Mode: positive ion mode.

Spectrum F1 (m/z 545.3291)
58.9612 1
62.9826 1
64.9782 3
72.9140 1
81.0706 1 C6H9+
93.0702 1 C7H9+
98.9763 1
184.0757 1
185.0423 4 C6H10NaO5+
203.0540 2 C6H12NaO6+
300.9498 1
365.2665 3 C20H38NaO4+
365.3157 1
383.2778 6 C20H40NaO5+
401.2873 1 C20H42NaO6+
483.3267 4
527.3165 2
545.3310 100 precursor
Call: Tentative composition C26H50NaO10+. This ion alone may not settle the call. Estimated probability 0.79. Observed at 6.3 min. CE 40.

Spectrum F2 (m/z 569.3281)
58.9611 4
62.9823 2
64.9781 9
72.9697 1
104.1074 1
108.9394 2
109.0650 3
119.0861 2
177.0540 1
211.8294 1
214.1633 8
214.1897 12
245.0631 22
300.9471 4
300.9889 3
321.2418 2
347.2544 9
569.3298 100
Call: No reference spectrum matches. Formula: undetermined. Fragments with one fitting formula: 119.0861 C9H11+, 109.0650 C7H9O+, 104.1074 C5H14NO+. Observed at 6.3 min. CE 40.

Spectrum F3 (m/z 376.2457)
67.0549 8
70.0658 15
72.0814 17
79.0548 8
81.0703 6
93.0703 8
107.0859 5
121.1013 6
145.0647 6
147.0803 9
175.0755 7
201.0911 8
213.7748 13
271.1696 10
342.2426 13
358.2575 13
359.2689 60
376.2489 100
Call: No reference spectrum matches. Formula: undetermined. Fragments with one fitting formula: 121.1013 C9H13+, 107.0859 C8H11+, 93.0703 C7H9+, 81.0703 C6H9+, 79.0548 C6H7+, 72.0814 C4H10N+, 70.0658 C4H8N+, 67.0549 C5H7+. Possible markers: 70.0658 (proline immonium). Observed at 6.3 min. CE 40.

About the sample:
Species: Triticum aestivum
Instrument: Thermo Q Exactive HF-X Orbitrap
Extract: 80% methanol
Method: positive polarity, C18
Strain: Zhoumai 22
Material: grain
This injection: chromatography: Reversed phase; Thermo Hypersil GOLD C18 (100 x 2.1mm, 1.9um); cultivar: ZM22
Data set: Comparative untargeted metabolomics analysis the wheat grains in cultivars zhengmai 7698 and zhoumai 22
